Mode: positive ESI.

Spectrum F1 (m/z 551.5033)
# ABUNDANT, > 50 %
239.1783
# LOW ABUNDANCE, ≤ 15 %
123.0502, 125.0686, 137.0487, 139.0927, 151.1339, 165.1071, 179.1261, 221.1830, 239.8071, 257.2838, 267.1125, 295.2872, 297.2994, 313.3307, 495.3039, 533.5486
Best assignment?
Ion formula C35H67O4+; adduct and structure open. This scan alone may not settle the call. Retention 3578 s.

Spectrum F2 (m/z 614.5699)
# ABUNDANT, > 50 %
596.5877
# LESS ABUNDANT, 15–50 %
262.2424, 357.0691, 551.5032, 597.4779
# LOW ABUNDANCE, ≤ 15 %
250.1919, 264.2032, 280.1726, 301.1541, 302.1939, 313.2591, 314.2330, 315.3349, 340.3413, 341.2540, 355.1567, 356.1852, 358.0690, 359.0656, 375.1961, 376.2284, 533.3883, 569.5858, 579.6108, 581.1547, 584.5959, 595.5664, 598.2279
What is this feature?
Tentative composition C37H76NO5+. This scan alone may not settle the call. Some main peaks are unassigned, so the spectrum may be mixed. Retention 3584 s.

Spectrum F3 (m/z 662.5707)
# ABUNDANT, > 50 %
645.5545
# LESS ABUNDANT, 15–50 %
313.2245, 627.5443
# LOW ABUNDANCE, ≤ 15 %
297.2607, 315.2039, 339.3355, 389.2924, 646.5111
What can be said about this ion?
Tentative composition C41H76NO5+. Some main peaks are unassigned, so the spectrum may be mixed. Retention 3587 s.

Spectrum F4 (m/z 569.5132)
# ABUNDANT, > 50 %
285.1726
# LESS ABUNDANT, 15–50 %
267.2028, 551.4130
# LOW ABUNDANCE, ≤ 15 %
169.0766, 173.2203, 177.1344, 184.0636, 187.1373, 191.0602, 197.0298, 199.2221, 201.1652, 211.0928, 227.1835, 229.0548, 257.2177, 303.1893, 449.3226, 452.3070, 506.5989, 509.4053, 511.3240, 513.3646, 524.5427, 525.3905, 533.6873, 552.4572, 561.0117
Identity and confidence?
Tentative composition C35H69O5+. This scan alone may not settle the call. Some main peaks are unassigned, so the spectrum may be mixed. Retention 3590 s.

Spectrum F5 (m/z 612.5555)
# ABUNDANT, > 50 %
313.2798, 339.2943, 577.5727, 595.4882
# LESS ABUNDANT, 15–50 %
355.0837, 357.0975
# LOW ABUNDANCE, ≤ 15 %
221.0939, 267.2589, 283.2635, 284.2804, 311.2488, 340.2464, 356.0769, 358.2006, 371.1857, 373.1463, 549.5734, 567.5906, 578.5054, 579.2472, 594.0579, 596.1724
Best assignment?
Ion formula C37H74NO5+; adduct and structure open. Some main peaks are unassigned, so the spectrum may be mixed. Retention 3594 s.

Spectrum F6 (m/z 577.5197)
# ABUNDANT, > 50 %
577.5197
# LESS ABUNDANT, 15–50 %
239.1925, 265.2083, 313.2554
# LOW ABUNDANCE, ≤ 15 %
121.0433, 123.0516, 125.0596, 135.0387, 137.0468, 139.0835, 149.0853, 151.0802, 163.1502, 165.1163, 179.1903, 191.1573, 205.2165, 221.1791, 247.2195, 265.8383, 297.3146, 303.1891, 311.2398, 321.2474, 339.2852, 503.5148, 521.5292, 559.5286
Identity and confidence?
Ion formula C37H69O4+; adduct and structure open. This scan alone may not settle the call. Retention 3599 s.

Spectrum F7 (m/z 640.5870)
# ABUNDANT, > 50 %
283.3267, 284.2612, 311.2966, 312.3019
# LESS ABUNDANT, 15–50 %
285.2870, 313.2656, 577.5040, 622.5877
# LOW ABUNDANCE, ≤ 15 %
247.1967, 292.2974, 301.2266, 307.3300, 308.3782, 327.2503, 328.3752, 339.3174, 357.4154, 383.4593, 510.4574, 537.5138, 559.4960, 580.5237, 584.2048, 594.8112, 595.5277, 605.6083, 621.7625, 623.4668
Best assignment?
Tentative composition C39H78NO5+. Retention 3600 s.

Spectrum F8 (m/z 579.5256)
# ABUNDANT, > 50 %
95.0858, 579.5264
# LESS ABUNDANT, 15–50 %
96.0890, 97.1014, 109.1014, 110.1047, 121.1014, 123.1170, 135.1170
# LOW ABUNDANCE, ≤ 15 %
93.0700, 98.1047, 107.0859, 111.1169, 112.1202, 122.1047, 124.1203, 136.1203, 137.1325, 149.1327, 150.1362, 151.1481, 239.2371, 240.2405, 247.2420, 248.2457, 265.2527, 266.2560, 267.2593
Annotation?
Small ions: 151.1481 C11H19+, 149.1327 C11H17+, 137.1325 C10H17+, 135.1170 C10H15+, 123.1170 C9H15+, 121.1014 C9H13+, 111.1169 C8H15+, 109.1014 C8H13+, 107.0859 C8H11+, 97.1014 C7H13+, 95.0858 C7H11+, 93.0700 C7H9+. Retention 3605 s.

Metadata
Source: Mus musculus
MS platform: LTQ Orbitrap Velos Pro
Sample metadata: material: lung; method: lipidomics LC-MS/MS positive mode, LTQ Orbitrap Velos Pro; time: 1 days
Dataset: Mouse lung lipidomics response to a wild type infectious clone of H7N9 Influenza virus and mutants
